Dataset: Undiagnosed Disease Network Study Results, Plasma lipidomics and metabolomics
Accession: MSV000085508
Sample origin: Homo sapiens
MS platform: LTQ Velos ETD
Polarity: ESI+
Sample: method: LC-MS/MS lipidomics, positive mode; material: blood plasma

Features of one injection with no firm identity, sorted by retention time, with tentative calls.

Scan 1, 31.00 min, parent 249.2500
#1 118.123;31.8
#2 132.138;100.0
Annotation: No confident formula. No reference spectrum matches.

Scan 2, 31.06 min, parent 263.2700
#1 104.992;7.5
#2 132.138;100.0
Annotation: Best ion formula, uncertain: C14H35N2O2+.
Fragment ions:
132.138 C7H18NO+

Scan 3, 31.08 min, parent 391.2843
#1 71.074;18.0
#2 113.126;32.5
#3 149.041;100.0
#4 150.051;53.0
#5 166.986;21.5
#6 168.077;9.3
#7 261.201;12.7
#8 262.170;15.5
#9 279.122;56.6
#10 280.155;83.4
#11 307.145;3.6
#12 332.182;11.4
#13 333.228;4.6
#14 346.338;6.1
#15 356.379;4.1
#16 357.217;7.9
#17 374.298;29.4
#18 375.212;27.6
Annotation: Ion formula C24H39O4+; adduct and structure open. A better scan would help confirm this. Much of the strong signal is not assigned to this ion.

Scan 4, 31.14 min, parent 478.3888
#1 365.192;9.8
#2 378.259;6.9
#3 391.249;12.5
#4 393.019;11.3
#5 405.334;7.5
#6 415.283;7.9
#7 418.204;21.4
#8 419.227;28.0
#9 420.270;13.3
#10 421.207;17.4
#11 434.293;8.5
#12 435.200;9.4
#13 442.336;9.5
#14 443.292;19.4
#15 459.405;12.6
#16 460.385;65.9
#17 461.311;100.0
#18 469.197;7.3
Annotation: Best ion formula, uncertain: C29H52NO4+.

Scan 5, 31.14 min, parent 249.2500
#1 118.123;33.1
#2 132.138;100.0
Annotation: No confident formula. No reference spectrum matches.

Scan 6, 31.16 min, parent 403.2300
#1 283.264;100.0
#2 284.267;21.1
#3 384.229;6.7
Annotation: Tentative formulas, best first: C24H35O3S+ 0.30. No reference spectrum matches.

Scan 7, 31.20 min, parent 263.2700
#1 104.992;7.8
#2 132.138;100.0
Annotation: Best ion formula, uncertain: C14H35N2O2+.
Fragment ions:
132.138 C7H18NO+

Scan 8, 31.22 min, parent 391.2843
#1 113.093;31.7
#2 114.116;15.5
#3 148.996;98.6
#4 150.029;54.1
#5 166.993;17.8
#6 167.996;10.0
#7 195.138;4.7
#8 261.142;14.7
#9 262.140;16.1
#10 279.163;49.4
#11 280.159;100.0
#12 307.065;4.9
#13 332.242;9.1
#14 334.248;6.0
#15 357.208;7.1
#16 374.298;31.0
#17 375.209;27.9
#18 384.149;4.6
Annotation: Best ion formula, uncertain: C24H39O4+. A better scan would help confirm this. Much of the strong signal is not assigned to this ion.

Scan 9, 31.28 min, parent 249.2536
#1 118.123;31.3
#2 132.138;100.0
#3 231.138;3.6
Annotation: By mass alone: 132.138 C7H18NO+, 118.123 C6H16NO+. No confident formula. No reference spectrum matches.

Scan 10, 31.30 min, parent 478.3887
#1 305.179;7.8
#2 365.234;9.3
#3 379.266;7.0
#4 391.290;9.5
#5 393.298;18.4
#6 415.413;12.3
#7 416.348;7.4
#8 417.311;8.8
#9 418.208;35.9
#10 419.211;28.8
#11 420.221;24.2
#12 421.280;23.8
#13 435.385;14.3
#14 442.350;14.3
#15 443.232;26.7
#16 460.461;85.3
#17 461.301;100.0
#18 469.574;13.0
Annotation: Best ion formula, uncertain: C29H52NO4+.

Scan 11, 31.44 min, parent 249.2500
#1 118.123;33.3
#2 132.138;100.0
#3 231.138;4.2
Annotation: No confident formula. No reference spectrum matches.

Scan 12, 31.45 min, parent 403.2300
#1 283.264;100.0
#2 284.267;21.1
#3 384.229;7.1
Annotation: Best ion formula, uncertain: C20H35O8+. A better scan would help confirm this.

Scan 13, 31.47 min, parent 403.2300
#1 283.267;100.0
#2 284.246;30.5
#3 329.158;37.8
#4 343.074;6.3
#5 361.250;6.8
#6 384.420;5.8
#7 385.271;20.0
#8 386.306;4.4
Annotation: Best ion formula, uncertain: C20H35O8+. A better scan would help confirm this.

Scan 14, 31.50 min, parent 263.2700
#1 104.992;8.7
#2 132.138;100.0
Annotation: Best ion formula, uncertain: C14H35N2O2+.
Fragment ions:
132.138 C7H18NO+

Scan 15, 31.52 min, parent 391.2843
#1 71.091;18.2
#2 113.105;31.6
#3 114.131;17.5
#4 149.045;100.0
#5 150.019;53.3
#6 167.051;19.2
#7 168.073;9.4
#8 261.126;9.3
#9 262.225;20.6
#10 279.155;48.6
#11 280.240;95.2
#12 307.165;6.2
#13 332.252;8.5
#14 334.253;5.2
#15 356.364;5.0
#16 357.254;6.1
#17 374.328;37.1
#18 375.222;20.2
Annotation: Ion formula C24H39O4+; adduct and structure open. A better scan would help confirm this. Much of the strong signal is not assigned to this ion.
